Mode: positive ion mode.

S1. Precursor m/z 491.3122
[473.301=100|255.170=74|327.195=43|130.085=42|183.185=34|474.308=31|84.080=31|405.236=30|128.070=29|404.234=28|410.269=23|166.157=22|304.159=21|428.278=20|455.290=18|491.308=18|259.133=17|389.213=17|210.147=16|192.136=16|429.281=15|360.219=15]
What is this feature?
Ion formula probably C27H43N2O6+. A better scan would help confirm this. tR 4.9 min.
Fragment ions: 84.080 = C5H10N+; 128.070 = C6H10NO2+; 130.085 = C6H12NO2+; 183.185 = C11H23N2+; 255.170 = C13H23N2O3+; 259.133 = C16H19O3+; 327.195 = C21H27O3+ (C6H16N2O3 lost); 360.219 = C24H28N2O+•; 404.234 = C27H32O3+•; 410.269 = C26H36NO3+ (CH7NO3 lost); 428.278 = C26H38NO4+ (CH5NO2 lost); 455.290 = C27H39N2O4+ (2 H2O lost); 473.301 = C27H41N2O5+ (H2O lost); 491.308 = precursor

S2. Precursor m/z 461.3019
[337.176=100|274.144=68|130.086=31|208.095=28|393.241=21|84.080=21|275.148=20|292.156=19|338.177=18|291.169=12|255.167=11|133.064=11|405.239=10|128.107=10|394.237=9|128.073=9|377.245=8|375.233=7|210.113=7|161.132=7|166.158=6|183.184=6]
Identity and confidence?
Likely formula C26H40N2O5 ([M+H]+, ion C26H41N2O5+). tR 5.0 min.
Fragment ions: 84.080 = C5H10N+; 128.107 = C7H14NO+; 130.086 = C6H12NO2+; 133.064 = C9H9O+; 161.132 = C12H17+; 166.158 = C11H20N+; 274.144 = C16H20NO3+ (C10H21NO2 lost); 291.169 = C16H23N2O3+ (C10H18O2 lost); 337.176 = C17H25N2O5+ (C9H16 lost); 394.237 = C25H32NO3+ (CH9NO2 lost); 405.239 = C22H33N2O5+ (C4H8 lost)

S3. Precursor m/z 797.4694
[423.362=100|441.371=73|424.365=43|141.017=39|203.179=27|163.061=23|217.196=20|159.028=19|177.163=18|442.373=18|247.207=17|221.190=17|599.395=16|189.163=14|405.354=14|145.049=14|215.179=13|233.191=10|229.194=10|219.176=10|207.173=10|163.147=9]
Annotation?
[M+H]+ of C42H68O14; a weak lead is Soyasaponin III, CC1(C)CC(O)C2(C)CCC3(C)C(=CCC4C5(C)CCC(OC6OC(C(=O)O)C(O)C(O)C6OC6OC(CO)C(O)C(O)C6O)C(C)(CO)C5CCC43C)C2C1 or something close to it. Likely class: Prenol lipids. tR 5.4 min.
Fragment ions: 141.017 = C6H5O4+; 145.049 = C6H9O4+; 159.028 = C6H7O5+; 163.061 = C6H11O5+; 163.147 = C12H19+; 177.163 = C13H21+; 189.163 = C14H21+; 203.179 = C15H23+; 207.173 = C14H23O+; 215.179 = C16H23+; 221.190 = C15H25O+; 229.194 = C17H25+; 423.362 = C30H47O+; 441.371 = C30H49O2+; 599.395 = C36H55O7+ (C6H14O7 lost)
Chance of each structure for C42H68O14 [M+H]+: 0.68 Soyasaponin III, CC1(C)CC(O)C2(C)CCC3(C)C(=CCC4C5(C)CCC(OC6OC(C(=O)O)C(O)C(O)C6OC6OC(CO)C(O)C(O)C6O)C(C)(CO)C5CCC43C)C2C1; 0.07 CC1(C)CC2C3=CCC4C5(C)CCC(OC6OC(C(=O)O)C(O)C(O)C6OC6OC(CO)C(O)C(O)C6O)C(C)(CO)C5CCC4(C)C3(C)CCC2(C)CC1O; 0.25 not listed

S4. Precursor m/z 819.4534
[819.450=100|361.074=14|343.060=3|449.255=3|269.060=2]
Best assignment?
Likely formula C42H68O14 ([M+Na]+, ion C42H68NaO14+). tR 5.4 min.
Fragment ions: 343.060 = C21H11O5+; 819.450 = precursor
Chance of each structure for C42H68O14 [M+Na]+: 0.46 Soyasaponin III, CC1(C)CC(O)C2(C)CCC3(C)C(=CCC4C5(C)CCC(OC6OC(C(=O)O)C(O)C(O)C6OC6OC(CO)C(O)C(O)C6O)C(C)(CO)C5CCC43C)C2C1; 0.05 CC1(C)CC2C3=CCC4C5(C)CCC(OC6OC(C(=O)O)C(O)C(O)C6OC6OC(CO)C(O)C(O)C6O)C(C)(CO)C5CCC4(C)C3(C)CCC2(C)CC1O; 0.05 CC1(C)CCC2(C(=O)O)CCC3(C)C(CCC4C5(C)CCCC(C)(OC6OC(C(=O)O)C(O)C(O)C6OC6OC(CO)C(O)C(O)C6O)C5CCC43C)C2(C)C1; 0.44 not listed

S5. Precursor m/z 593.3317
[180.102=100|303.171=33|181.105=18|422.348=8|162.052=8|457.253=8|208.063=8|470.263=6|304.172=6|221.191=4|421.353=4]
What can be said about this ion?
Composition C33H45N4O6+; not identified further. tR 5.4 min.

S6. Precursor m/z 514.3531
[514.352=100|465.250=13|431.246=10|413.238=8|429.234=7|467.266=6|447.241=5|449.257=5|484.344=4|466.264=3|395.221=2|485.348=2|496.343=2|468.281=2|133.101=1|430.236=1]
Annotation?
Ion formula probably C31H48NO5+. Another ion of the same compound would help confirm this. tR 5.4 min.

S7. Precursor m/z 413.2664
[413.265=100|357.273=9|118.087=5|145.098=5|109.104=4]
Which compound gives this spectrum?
Composition C24H38NaO4+; not identified further. A better scan would help confirm this. tR 5.5 min.

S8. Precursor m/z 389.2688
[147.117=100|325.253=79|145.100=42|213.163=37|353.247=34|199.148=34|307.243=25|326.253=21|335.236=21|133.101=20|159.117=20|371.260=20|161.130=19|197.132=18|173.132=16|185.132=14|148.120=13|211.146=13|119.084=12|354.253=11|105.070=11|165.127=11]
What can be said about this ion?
[M+H]+ of C24H36O4; best candidate, uncertain: 3,12-Diketocholanic acid, CC(CCC(=O)O)C1CCC2C3CCC4CC(=O)CCC4(C)C3CC(=O)C12C. Likely class: Steroids and steroid derivatives. tR 5.7 min.
Fragment ions: 105.070 = C8H9+; 133.101 = C10H13+; 145.100 = C11H13+; 147.117 = C11H15+; 159.117 = C12H15+; 165.127 = C11H17O+; 173.132 = C13H17+; 185.132 = C14H17+; 197.132 = C15H17+ (C9H20O4 lost); 199.148 = C15H19+ (C9H18O4 lost); 213.163 = C16H21+ (C8H16O4 lost); 325.253 = C23H33O+ (CH2O2 + H2O lost); 335.236 = C24H31O+ (3 H2O lost); 353.247 = C24H33O2+ (2 H2O lost)
Chance of each structure for C24H36O4 [M+H]+: 0.68 3,12-Diketocholanic acid, CC(CCC(=O)O)C1CCC2C3CCC4CC(=O)CCC4(C)C3CC(=O)C12C; 0.03 7,12-Dioxo-5beta-cholan-24-oic acid, CC(CCC(=O)O)C1CCC2C3C(=O)CC4CCCCC4(C)C3CC(=O)C12C; 0.29 not listed

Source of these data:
Source: Mus musculus
Acquired on: maXis
Method: C18 UHPLC maXis positive
Genotype: TH-Cre
Treatment: control (no stimulation)
Latitude and longitude as deposited: 34.15 N, 118.14 W
Material: fecal pellet
Extract: 50% methanol
Time: post-injection day 5
Study: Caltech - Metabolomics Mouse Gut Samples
Tags: mouse, fecal, cecum
